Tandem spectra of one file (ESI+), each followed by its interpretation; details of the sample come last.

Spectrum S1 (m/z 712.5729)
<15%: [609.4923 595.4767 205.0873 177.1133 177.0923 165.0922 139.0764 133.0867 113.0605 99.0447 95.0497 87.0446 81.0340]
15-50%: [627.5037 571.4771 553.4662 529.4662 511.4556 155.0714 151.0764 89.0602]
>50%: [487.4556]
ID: Fragments with one fitting formula: 89.0602 C4H9O2+, 87.0446 C4H7O2+, 81.0340 C5H5O+. The spectrum may be mixed. Eluted at 7.1 min. CE 35.

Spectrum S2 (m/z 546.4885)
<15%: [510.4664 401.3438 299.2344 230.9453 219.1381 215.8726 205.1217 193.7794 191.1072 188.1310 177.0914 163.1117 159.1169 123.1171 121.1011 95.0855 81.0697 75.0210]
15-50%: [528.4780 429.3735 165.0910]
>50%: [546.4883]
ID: Ion formula probably C35H64NO3+. This scan alone may not settle the call. (p = 0.73). Eluted at 7.1 min. CE 35.
Fragment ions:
m/z 546.4883 C35H64NO3+ precursor
m/z 528.4780 C35H62NO2+ loss of H2O
m/z 510.4664 C35H60NO+ loss of 2 H2O
m/z 429.3735 C29H49O2+ loss of C6H15NO
m/z 219.1381 C14H19O2+
m/z 205.1217 C13H17O2+
m/z 191.1072 C12H15O2+
m/z 177.0914 C11H13O2+
m/z 165.0910 C10H13O2+
m/z 163.1117 C11H15O+
m/z 159.1169 C12H15+
m/z 123.1171 C9H15+
m/z 121.1011 C9H13+
m/z 95.0855 C7H11+

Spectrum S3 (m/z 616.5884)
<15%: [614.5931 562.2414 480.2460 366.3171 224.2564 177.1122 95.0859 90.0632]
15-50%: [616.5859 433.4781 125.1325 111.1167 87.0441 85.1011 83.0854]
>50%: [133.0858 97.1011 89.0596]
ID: Fragments with one fitting formula: 125.1325 C9H17+, 111.1167 C8H15+, 97.1011 C7H13+, 95.0859 C7H11+, 89.0596 C4H9O2+, 87.0441 C4H7O2+, 85.1011 C6H13+, 83.0854 C6H11+. The spectrum may be mixed. Eluted at 7.1 min. CE 35.

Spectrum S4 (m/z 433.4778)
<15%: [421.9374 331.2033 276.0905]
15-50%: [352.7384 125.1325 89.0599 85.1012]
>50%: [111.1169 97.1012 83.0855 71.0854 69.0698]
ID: Candidate ion formulas, none certain: C31H61+ 0.70. Under C31H61+: peaks explained: 125.1325 C9H17+, 111.1169 C8H15+, 97.1012 C7H13+, 85.1012 C6H13+, 83.0855 C6H11+, 71.0854 C5H11+, 69.0698 C5H9+. Eluted at 7.1 min. CE 35.

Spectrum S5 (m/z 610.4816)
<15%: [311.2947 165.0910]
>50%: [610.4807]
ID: Ion formula probably C37H65NNaO4+. Another ion of the same compound would help confirm this. (p = 0.74). Eluted at 7.1 min. CE 35.
Fragment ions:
m/z 610.4807 C37H65NNaO4+ precursor
m/z 311.2947 C20H39O2+
m/z 165.0910 C10H13O2+

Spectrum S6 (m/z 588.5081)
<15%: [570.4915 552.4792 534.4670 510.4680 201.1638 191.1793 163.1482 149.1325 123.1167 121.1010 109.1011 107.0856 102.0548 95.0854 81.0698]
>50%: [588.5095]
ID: Ion formula probably C36H66N3O3+. This scan alone may not settle the call. (p = 0.86). Eluted at 7.2 min. CE 35.
Fragment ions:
m/z 588.5095 C36H66N3O3+ precursor
m/z 510.4680 C35H60NO+ loss of CH6N2O2
m/z 201.1638 C15H21+
m/z 191.1793 C14H23+
m/z 163.1482 C12H19+
m/z 149.1325 C11H17+
m/z 123.1167 C9H15+
m/z 121.1010 C9H13+
m/z 109.1011 C8H13+
m/z 107.0856 C8H11+
m/z 102.0548 C4H8NO2+
m/z 95.0854 C7H11+
m/z 81.0698 C6H9+

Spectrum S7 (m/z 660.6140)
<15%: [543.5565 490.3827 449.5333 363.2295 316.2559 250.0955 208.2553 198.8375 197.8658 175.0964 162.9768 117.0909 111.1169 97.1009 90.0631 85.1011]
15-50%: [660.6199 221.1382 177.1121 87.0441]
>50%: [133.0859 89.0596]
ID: Fragments with one fitting formula: 117.0909 C6H13O2+, 111.1169 C8H15+, 97.1009 C7H13+, 89.0596 C4H9O2+, 87.0441 C4H7O2+, 85.1011 C6H13+. The spectrum may be mixed. Eluted at 7.2 min. CE 35.

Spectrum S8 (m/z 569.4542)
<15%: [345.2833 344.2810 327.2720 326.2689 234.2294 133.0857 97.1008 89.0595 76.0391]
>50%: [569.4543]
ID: Fragments with one fitting formula: 97.1008 C7H13+, 89.0595 C4H9O2+, 76.0391 C2H6NO2+. Eluted at 7.2 min. CE 35.

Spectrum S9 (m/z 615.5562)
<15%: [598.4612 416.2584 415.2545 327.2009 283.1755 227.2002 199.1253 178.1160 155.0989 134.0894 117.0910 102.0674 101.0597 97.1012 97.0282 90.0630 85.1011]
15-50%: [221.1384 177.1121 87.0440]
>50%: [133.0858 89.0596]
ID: Fragments with one fitting formula: 117.0910 C6H13O2+, 101.0597 C5H9O2+, 97.0282 C5H5O2+, 89.0596 C4H9O2+, 87.0440 C4H7O2+, 85.1011 C6H13+. The spectrum may be mixed. Eluted at 7.2 min. CE 35.

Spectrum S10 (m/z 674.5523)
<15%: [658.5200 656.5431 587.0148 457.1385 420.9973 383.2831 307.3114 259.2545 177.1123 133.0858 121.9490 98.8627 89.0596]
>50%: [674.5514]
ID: Fragments with one fitting formula: 89.0596 C4H9O2+. Eluted at 7.2 min. CE 35.

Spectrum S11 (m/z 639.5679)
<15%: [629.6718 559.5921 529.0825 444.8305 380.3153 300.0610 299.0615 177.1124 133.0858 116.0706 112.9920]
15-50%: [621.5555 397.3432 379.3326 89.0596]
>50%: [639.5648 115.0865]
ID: Ion C38H75N2O5+, likely [M+H]+ of C38H74N2O5; structure open. Class: Carboxylic acids and derivatives. (p = 1.00) The spectrum may be mixed. Eluted at 7.2 min. CE 35.
Fragment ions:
m/z 639.5648 C38H75N2O5+ precursor
m/z 621.5555 C38H73N2O4+ loss of H2O
m/z 397.3432 C23H45N2O3+
m/z 380.3153 C23H42NO3+
m/z 379.3326 C23H43N2O2+
m/z 116.0706 C5H10NO2+
m/z 115.0865 C5H11N2O+
Possible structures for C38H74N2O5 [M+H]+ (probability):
CCCCCCCCCCCCCCC(=O)OC(CCCCCCCCC)CCCCCCCC(=O)NC(CCCN)C(=O)O, p=26%
CCCCCCCCCCCCCCCC(CC(=O)NC(CCCN)C(=O)O)OC(=O)CCCCCCCCCCCC(C)C (in silico), p=4%
other, p=70%

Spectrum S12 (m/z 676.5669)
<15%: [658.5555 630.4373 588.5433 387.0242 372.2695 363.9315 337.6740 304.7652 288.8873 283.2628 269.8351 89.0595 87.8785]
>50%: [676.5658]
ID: Likely inorganic or metal-containing ion. (p = 0.65). Eluted at 7.3 min. CE 35.

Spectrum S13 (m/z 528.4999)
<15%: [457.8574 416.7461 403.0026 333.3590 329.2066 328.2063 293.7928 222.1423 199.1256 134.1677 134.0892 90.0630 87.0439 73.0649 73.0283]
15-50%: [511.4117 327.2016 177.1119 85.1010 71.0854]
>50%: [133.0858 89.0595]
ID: Fragments with one fitting formula: 89.0595 C4H9O2+, 87.0439 C4H7O2+, 85.1010 C6H13+, 73.0649 C4H9O+, 73.0283 C3H5O2+, 71.0854 C5H11+. The spectrum may be mixed. Eluted at 7.3 min. CE 35.

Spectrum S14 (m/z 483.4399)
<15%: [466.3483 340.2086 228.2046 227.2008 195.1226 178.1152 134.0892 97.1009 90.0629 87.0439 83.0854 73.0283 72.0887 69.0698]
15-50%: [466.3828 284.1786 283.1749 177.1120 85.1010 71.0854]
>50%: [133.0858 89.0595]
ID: Fragments with one fitting formula: 97.1009 C7H13+, 89.0595 C4H9O2+, 87.0439 C4H7O2+, 85.1010 C6H13+, 83.0854 C6H11+, 73.0283 C3H5O2+, 71.0854 C5H11+, 69.0698 C5H9+. Eluted at 7.3 min. CE 35.

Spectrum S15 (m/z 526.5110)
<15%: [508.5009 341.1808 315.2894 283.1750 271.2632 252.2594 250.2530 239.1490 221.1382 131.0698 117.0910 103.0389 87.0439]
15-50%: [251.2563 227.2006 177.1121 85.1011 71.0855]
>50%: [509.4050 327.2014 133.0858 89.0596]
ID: Probably Cer 33:1;O2, C33H65NO3, as [M+H]+. What was isolated is the M+2 isotope of that ion. (p = 0.70) The spectrum may be mixed. Eluted at 7.3 min. CE 35.

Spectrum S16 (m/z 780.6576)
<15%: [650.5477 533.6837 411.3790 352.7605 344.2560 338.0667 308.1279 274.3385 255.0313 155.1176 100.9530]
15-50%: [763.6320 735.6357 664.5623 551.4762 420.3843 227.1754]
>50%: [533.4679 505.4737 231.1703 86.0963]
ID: Neutral losses: NH3 to 763.6320, CH3NO to 735.6357. Fragments with one fitting formula: 155.1176 C8H15N2O+, 86.0963 C5H12N+. Eluted at 7.4 min. CE 35.

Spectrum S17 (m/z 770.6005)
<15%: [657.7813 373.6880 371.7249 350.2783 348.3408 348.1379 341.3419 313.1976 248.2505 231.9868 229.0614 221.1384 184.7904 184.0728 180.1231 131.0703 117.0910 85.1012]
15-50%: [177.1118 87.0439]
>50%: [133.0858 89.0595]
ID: Fragments with one fitting formula: 131.0703 C6H11O3+, 117.0910 C6H13O2+, 89.0595 C4H9O2+, 87.0439 C4H7O2+, 85.1012 C6H13+. Eluted at 7.4 min. CE 35.

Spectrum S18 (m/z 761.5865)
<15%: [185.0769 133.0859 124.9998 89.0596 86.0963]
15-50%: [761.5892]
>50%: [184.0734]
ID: Probably PC 34:1, C42H82NO8P, as [M+H]+. What was isolated is the M+1 isotope of that ion. (p = 0.87). Eluted at 7.4 min. CE 35.

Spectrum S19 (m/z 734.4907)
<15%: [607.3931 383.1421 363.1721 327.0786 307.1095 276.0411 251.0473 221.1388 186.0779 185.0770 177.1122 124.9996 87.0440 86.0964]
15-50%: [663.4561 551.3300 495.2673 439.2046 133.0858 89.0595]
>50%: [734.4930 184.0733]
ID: Fragments with one fitting formula: 89.0595 C4H9O2+. The spectrum may be mixed. Eluted at 7.4 min. CE 35.

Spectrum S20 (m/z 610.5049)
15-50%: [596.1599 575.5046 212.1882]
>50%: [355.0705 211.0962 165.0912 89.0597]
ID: Ion formula probably C36H68NO6+. (p = 0.71). Eluted at 7.4 min. CE 35.
Fragment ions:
m/z 211.0962 C11H15O4+
m/z 165.0912 C10H13O2+

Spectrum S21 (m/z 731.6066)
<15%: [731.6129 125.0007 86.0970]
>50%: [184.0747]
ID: The ion is C41H84N2O6P+. This scan alone may not settle the call. (p = 0.98). Eluted at 7.4 min. CE 35.
Fragment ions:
m/z 731.6129 C41H84N2O6P+ precursor
m/z 184.0747 C12H10NO+
m/z 125.0007 C2H6O4P+
m/z 86.0970 C5H12N+

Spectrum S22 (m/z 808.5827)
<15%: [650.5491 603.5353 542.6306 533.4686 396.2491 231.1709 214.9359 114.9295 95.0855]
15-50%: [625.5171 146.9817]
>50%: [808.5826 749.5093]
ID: Ion formula probably C44H84NNaO8P+. (p = 0.64). Eluted at 7.4 min. CE 35.
Fragment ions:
m/z 808.5826 C44H84NNaO8P+ precursor
m/z 749.5093 C41H75NaO8P+ loss of C3H9N
m/z 603.5353 C39H71O4+
m/z 231.1709 C14H24NaO+
m/z 214.9359 C4HNaO7P+
m/z 146.9817 C2H5NaO4P+
m/z 95.0855 C7H11+

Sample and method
Source: Homo sapiens
Acquired on: Obitrap ID-X Tribrid
Study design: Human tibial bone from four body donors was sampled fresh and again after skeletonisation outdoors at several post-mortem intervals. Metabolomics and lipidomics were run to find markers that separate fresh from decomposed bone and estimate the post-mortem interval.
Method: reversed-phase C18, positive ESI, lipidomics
Decomposition stage: Skeletonised
Time: 834 days post-mortem
Clinical group: deceased body donor
Material: tibial bone
Data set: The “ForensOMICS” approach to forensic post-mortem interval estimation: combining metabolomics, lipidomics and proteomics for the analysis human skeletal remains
